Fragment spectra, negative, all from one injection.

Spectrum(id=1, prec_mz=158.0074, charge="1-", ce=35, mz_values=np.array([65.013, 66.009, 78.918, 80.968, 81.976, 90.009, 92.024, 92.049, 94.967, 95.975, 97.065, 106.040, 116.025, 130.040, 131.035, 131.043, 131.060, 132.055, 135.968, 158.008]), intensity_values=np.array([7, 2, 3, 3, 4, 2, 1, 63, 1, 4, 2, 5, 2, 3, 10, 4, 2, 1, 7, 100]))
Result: No formula scored well. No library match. RT = 0.6 min

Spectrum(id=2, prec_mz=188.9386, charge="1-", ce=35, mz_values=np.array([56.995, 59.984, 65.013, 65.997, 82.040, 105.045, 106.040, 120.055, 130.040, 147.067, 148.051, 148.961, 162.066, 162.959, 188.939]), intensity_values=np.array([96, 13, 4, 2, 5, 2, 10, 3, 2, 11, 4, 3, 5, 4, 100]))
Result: No formula scored well. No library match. RT = 0.4 min

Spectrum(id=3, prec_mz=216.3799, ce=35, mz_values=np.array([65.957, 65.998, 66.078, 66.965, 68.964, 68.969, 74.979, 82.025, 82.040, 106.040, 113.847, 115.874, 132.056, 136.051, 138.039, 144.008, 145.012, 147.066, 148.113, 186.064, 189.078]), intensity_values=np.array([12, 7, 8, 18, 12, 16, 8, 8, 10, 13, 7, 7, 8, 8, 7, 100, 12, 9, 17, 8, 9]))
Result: No formula scored well. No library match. RT = 0.5 min

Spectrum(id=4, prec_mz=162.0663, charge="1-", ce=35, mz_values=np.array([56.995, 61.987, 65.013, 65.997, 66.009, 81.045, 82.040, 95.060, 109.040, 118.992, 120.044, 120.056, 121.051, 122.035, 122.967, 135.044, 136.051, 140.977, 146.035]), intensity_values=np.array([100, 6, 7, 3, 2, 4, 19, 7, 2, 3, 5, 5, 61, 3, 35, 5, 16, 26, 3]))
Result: Fragments with one fitting formula: 121.051 C5H5N4-, 120.056 C6H6N3-, 95.060 C5H7N2-, 82.040 C3H4N3-. No formula scored well. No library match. RT = 0.8 min

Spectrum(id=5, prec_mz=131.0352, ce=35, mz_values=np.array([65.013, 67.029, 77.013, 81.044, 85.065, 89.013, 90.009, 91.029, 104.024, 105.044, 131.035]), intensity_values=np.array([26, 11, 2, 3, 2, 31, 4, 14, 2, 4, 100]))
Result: Possibly a dimer of the ion at 65.013. Fragments with one fitting formula: 81.044 C4H5N2-, 67.029 C3H3N2-. No formula scored well. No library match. RT = 0.7 min

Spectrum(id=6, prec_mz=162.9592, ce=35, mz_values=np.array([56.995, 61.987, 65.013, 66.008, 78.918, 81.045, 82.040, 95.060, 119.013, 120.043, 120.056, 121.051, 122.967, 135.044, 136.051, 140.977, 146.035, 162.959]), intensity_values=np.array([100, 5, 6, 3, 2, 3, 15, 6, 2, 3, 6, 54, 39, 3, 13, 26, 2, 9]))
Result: No formula scored well. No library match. RT = 0.5 min

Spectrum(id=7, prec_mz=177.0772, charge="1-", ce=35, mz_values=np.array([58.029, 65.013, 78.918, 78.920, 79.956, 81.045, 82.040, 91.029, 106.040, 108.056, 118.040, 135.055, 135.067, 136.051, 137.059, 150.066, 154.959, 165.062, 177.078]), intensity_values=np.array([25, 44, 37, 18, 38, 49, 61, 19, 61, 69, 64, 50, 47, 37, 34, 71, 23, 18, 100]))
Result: Fragments with one fitting formula: 118.040 C6H4N3-, 108.056 C5H6N3-, 106.040 C5H4N3-, 91.029 C5H3N2-, 82.040 C3H4N3-, 81.045 C4H5N2-, 58.029 C2H4NO-. No formula scored well. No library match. RT = 0.3 min

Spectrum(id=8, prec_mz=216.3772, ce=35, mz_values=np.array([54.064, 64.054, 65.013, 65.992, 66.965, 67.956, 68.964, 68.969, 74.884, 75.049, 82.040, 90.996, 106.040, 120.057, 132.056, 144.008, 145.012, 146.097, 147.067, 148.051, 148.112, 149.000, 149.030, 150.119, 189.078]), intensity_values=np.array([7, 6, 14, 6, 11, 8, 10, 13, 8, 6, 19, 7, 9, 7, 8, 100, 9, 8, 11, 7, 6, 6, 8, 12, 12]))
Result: No formula scored well. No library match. RT = 0.3 min

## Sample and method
Acquired on: Q Exactive
Study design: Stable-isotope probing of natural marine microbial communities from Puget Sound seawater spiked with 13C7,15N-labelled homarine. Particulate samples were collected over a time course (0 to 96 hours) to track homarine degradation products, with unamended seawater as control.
Sample: run type: standard; method: HILIC negative mode DDA; material: standard mix of compounds in water; chromatography: HILIC; SeQuant ZIC- pHILIC (150 x 2.1mm,5um); sample source: Standards
Study: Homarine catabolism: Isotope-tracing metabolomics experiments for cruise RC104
